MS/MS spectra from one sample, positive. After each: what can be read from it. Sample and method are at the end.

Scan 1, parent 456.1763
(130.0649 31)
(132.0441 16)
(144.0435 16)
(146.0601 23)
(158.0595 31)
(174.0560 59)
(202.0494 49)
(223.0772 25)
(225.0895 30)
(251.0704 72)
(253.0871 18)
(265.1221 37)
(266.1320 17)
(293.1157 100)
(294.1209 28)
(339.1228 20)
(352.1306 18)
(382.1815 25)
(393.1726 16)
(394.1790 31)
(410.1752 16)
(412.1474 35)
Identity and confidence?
Ion formula probably C28H26NO5+. Retention 8.5 min.
Chance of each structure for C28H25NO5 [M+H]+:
- COC(=O)c1ccc(N2COc3c(cc4c(C)c(Cc5ccccc5)c(=O)oc4c3C)C2)cc1 10%
- Cc1c(Cc2ccccc2)c(=O)oc2c(C)c3c(cc12)CN(c1ccc2c(c1)OCCO2)CO3 7%
- CCC(Oc1c(-c2ccc(C)cc2)oc2ccccc2c1=O)C(=O)Nc1cccc(C(C)=O)c1 7%
- something else 76%
Peak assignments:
- m/z 130.0649 C9H8N+
- m/z 132.0441 C8H6NO+
- m/z 144.0435 C9H6NO+
- m/z 146.0601 C9H8NO+
- m/z 158.0595 C10H8NO+
- m/z 174.0560 C10H8NO2+
- m/z 202.0494 C11H8NO3+
- m/z 225.0895 C15H13O2+
- m/z 251.0704 C16H11O3+
- m/z 265.1221 C18H17O2+
- m/z 293.1157 C19H17O3+
- m/z 339.1228 C20H19O5+
- m/z 352.1306 C24H18NO2+
- m/z 382.1815 C26H24NO2+ (loss of C2H2O3)
- m/z 394.1790 C27H24NO2+ (loss of CH2O3)
- m/z 410.1752 C27H24NO3+ (loss of CH2O2)
- m/z 412.1474 C26H22NO4+ (loss of C2H4O)

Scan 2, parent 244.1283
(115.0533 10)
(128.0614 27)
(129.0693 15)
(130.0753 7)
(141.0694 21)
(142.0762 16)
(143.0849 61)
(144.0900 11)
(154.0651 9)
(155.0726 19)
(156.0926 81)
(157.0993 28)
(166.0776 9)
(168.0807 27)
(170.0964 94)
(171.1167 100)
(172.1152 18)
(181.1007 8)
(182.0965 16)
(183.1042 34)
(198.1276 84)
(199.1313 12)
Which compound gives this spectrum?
Ion C15H18NO2+, likely [M+H]+ of C15H17NO2; structure open. Retention 8.5 min.
Peak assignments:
- m/z 115.0533 C9H7+
- m/z 129.0693 C10H9+
- m/z 141.0694 C11H9+
- m/z 143.0849 C11H11+
- m/z 154.0651 C11H8N+ (loss of C4H10O2)
- m/z 157.0993 C12H13+ (loss of C3H5NO2)
- m/z 168.0807 C12H10N+ (loss of C3H8O2)
- m/z 170.0964 C12H12N+ (loss of C3H6O2)
- m/z 171.1167 C13H15+ (loss of C2H3NO2)
- m/z 181.1007 C14H13+ (loss of CH5NO2)
- m/z 182.0965 C13H12N+ (loss of C2H6O2)
- m/z 198.1276 C14H16N+ (loss of CH2O2)

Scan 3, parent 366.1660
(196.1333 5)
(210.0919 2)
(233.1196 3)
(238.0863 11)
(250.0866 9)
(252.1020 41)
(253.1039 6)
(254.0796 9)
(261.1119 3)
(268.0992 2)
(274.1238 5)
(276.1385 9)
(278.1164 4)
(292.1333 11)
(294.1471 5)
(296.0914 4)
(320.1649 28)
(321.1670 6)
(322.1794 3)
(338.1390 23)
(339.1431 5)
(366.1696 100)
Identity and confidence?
Ion formula probably C22H24NO4+. Retention 8.5 min.
Peak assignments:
- m/z 196.1333 C11H18NO2+
- m/z 210.0919 C14H12NO+
- m/z 238.0863 C15H12NO2+
- m/z 250.0866 C16H12NO2+
- m/z 252.1020 C16H14NO2+
- m/z 254.0796 C15H12NO3+
- m/z 261.1119 C15H17O4+
- m/z 274.1238 C19H16NO+ (loss of C3H8O3)
- m/z 276.1385 C19H18NO+ (loss of C3H6O3)
- m/z 278.1164 C18H16NO2+ (loss of C4H8O2)
- m/z 292.1333 C19H18NO2+ (loss of C3H6O2)
- m/z 294.1471 C19H20NO2+ (loss of C3H4O2)
- m/z 296.0914 C17H14NO4+ (loss of C5H10)
- m/z 320.1649 C21H22NO2+ (loss of CH2O2)
- m/z 322.1794 C21H24NO2+ (loss of CO2)
- m/z 338.1390 C20H20NO4+ (loss of C2H4)
- m/z 366.1696 precursor

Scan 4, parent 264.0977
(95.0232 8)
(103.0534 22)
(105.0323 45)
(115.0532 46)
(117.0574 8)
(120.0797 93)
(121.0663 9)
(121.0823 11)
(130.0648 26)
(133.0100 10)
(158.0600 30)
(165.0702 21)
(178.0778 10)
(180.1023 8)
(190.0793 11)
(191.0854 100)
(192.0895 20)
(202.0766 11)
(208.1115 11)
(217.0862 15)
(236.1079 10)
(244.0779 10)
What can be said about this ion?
Tentative formulas, best first: C9H18N3O4S+ 0.26; C17H14NO2+ 0.22. Retention 8.5 min.

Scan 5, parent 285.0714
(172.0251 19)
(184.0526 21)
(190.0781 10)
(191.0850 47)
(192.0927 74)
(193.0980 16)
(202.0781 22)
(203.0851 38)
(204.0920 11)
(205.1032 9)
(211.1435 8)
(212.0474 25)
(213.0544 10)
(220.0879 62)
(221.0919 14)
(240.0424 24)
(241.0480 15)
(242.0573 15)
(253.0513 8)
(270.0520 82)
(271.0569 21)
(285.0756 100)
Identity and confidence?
Tentative formulas, best first: C16H13O5+ 0.25. Retention 8.5 min.

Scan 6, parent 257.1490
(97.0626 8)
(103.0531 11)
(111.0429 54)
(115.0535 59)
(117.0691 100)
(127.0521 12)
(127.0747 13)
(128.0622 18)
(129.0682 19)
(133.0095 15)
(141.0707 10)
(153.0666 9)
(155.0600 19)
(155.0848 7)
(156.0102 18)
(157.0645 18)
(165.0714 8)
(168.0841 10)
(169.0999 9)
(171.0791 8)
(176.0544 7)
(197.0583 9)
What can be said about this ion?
Tentative formulas, best first: C17H21O2+ 0.20; C12H21N2O4+ 0.13. Retention 8.5 min.

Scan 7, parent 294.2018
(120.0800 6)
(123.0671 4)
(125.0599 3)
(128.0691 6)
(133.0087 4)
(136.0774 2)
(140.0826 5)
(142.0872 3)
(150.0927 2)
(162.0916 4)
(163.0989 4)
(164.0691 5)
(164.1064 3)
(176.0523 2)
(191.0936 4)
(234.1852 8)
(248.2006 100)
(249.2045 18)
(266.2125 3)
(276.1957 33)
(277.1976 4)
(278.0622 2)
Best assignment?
Ion formula probably C17H28NO3+. Retention 8.5 min.
Peak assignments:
- m/z 128.0691 C6H10NO2+
- m/z 162.0916 C10H12NO+
- m/z 164.0691 C9H10NO2+
- m/z 234.1852 C15H24NO+ (loss of C2H4O2)
- m/z 248.2006 C16H26NO+ (loss of CH2O2)
- m/z 276.1957 C17H26NO2+ (loss of H2O)

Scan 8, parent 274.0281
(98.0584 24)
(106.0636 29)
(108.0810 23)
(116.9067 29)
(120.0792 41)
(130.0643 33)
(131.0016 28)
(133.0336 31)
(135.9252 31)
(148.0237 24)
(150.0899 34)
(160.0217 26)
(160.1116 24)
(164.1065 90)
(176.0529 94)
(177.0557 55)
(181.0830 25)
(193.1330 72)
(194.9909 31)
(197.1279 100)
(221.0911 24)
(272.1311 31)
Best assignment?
Precursor loses H3PO4 to 176.0529. Retention 8.5 min.

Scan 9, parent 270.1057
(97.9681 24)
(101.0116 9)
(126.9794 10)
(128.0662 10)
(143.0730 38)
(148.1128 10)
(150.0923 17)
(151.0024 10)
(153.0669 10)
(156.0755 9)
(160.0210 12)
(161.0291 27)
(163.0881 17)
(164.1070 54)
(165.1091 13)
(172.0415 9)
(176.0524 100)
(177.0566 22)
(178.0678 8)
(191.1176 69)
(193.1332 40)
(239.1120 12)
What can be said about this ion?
Tentative formulas, best first: C11H16N3O5+ 0.11. Retention 8.6 min.

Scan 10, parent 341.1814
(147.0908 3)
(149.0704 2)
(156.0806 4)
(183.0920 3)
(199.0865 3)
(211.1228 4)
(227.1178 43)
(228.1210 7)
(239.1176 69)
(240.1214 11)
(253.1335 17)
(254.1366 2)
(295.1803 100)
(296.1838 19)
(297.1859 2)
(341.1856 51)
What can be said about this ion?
Ion formula probably C20H25N2O3+. Retention 8.7 min.
Peak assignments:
- m/z 156.0806 C11H10N+
- m/z 211.1228 C14H15N2+
- m/z 227.1178 C14H15N2O+
- m/z 239.1176 C15H15N2O+
- m/z 253.1335 C16H17N2O+ (loss of C4H8O2)
- m/z 295.1803 C19H23N2O+ (loss of CH2O2)
- m/z 341.1856 precursor

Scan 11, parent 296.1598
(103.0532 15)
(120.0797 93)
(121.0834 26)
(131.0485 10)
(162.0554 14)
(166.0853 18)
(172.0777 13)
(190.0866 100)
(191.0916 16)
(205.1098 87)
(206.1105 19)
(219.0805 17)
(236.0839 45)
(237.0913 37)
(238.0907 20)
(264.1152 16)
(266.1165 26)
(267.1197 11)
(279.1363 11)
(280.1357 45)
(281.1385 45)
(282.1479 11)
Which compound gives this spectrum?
Tentative formulas, best first: C11H26N3O4S+ 0.23; C19H22NO2+ 0.23; C14H22N3O4+ 0.11. Retention 8.8 min.

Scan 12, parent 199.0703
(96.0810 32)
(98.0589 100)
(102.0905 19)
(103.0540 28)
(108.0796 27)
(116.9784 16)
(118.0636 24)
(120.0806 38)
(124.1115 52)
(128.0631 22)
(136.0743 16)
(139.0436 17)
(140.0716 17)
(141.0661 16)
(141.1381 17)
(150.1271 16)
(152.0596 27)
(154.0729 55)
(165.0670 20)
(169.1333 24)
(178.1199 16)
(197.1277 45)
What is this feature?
Ion formula probably C8H11N2O4+. Retention 8.8 min.

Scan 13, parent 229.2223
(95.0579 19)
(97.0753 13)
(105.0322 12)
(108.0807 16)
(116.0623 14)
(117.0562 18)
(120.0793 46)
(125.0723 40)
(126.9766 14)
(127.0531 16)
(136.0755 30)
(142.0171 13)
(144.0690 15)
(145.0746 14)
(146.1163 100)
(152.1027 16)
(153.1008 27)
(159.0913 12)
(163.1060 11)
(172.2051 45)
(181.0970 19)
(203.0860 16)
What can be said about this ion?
Not annotated. Retention 9.8 min.

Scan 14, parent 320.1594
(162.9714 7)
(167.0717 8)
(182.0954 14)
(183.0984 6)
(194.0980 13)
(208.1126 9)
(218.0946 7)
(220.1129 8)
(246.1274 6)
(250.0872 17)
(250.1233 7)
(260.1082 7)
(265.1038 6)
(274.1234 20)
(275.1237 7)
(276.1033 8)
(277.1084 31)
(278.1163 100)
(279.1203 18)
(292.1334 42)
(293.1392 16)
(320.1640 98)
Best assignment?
Tentative formulas, best first: C21H22NO2+ 0.11. Retention 10.2 min.

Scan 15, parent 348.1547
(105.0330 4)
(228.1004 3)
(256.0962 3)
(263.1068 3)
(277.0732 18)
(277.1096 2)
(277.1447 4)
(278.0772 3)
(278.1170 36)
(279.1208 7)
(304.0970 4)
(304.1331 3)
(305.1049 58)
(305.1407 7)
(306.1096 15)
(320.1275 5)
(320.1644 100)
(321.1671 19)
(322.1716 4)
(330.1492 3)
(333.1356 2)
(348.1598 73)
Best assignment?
Tentative formulas, best first: C22H22NO3+ 0.29. Retention 10.6 min.

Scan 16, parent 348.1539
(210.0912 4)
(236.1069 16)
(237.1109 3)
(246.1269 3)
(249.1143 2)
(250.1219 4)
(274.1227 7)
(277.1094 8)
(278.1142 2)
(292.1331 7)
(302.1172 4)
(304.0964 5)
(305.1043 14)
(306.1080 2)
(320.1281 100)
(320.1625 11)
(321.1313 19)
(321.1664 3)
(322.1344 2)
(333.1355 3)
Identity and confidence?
Reads as iron adduct ion (FeC15H32O5+). Retention 11.5 min.

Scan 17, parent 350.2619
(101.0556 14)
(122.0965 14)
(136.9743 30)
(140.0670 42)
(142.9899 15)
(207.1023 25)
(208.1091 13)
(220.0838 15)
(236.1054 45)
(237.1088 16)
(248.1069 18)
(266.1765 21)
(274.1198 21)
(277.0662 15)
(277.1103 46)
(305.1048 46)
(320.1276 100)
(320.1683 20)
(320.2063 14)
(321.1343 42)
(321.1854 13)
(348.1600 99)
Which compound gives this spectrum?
By mass alone: 122.0965 C8H12N+. Retention 12.0 min.

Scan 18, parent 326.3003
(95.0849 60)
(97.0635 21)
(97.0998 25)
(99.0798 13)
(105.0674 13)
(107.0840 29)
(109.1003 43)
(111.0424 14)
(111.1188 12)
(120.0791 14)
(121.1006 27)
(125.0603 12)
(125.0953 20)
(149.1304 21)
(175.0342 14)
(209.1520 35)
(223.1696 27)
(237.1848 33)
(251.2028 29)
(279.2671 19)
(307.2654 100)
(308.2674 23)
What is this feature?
Ion formula probably C20H40NO2+. A better scan would help confirm this. Retention 12.2 min.
Peak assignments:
- m/z 95.0849 C7H11+
- m/z 97.0635 C6H9O+
- m/z 97.0998 C7H13+
- m/z 99.0798 C6H11O+
- m/z 105.0674 C8H9+
- m/z 107.0840 C8H11+
- m/z 109.1003 C8H13+
- m/z 111.0424 C6H7O2+
- m/z 121.1006 C9H13+
- m/z 125.0603 C7H9O2+
- m/z 125.0953 C8H13O+
- m/z 149.1304 C11H17+
- m/z 279.2671 C19H35O+ (loss of CH5NO)

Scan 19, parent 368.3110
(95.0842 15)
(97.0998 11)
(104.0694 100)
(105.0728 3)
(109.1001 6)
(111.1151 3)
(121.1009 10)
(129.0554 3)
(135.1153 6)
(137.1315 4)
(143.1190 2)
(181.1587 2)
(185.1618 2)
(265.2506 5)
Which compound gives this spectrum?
Ion formula probably C22H42NO3+. Class: Carboxylic acids and derivatives. Retention 12.4 min.
Peak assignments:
- m/z 95.0842 C7H11+
- m/z 97.0998 C7H13+
- m/z 104.0694 C4H10NO2+
- m/z 109.1001 C8H13+
- m/z 121.1009 C9H13+
- m/z 135.1153 C10H15+
- m/z 265.2506 C18H33O+

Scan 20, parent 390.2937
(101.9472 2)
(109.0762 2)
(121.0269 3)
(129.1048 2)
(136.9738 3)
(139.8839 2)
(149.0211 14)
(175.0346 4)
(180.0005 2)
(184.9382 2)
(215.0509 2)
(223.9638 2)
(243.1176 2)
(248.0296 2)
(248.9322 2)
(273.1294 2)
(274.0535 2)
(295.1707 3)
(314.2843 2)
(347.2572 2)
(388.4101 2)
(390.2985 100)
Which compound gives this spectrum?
By mass alone: 109.0762 C6H9N2+. Retention 12.4 min.

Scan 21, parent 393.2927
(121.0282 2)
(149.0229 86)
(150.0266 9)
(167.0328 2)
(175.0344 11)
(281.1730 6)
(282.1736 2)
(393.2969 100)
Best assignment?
Ion C22H42NaO4+, likely [M+Na]+ of C22H42O4; structure open. Retention 14.4 min.

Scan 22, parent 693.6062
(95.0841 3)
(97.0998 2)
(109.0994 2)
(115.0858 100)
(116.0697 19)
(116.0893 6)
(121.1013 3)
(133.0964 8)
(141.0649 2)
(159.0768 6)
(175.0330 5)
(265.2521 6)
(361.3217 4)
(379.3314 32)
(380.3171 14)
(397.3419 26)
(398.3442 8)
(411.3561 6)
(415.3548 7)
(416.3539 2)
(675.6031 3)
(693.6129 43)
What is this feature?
By mass alone: 116.0697 C5H10NO2+, 115.0858 C5H11N2O+. Retention 14.6 min.

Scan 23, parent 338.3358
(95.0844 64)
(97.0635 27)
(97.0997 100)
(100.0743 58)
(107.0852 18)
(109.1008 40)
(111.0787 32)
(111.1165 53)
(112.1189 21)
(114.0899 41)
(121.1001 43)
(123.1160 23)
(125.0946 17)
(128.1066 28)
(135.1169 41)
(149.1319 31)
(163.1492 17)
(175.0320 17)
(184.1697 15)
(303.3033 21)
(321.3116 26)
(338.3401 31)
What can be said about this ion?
Ion C22H44NO+, likely [M+H]+ of C22H43NO; structure open. Class: Fatty Acyls. Retention 14.6 min.
Peak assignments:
- m/z 95.0844 C7H11+
- m/z 97.0635 C6H9O+
- m/z 97.0997 C7H13+
- m/z 100.0743 C5H10NO+
- m/z 107.0852 C8H11+
- m/z 109.1008 C8H13+
- m/z 111.0787 C7H11O+
- m/z 111.1165 C8H15+
- m/z 114.0899 C6H12NO+
- m/z 121.1001 C9H13+
- m/z 123.1160 C9H15+
- m/z 125.0946 C8H13O+
- m/z 128.1066 C7H14NO+
- m/z 135.1169 C10H15+
- m/z 149.1319 C11H17+
- m/z 184.1697 C11H22NO+
- m/z 303.3033 C22H39+ (loss of H2O + NH3)
- m/z 321.3116 C22H41O+ (loss of NH3)
- m/z 338.3401 precursor

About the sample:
Organism or sample type: Photorhabdus or Xenorhabdus
MS platform: impact
Study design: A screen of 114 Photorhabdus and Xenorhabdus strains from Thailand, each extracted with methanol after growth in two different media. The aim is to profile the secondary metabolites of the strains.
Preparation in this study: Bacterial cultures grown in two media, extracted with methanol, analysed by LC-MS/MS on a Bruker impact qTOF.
Method: Bruker impact qTOF LC-MS/MS
Material: bacterial culture extract
Extract: methanol
Dataset: PhotoXeno Thai screen
MassIVE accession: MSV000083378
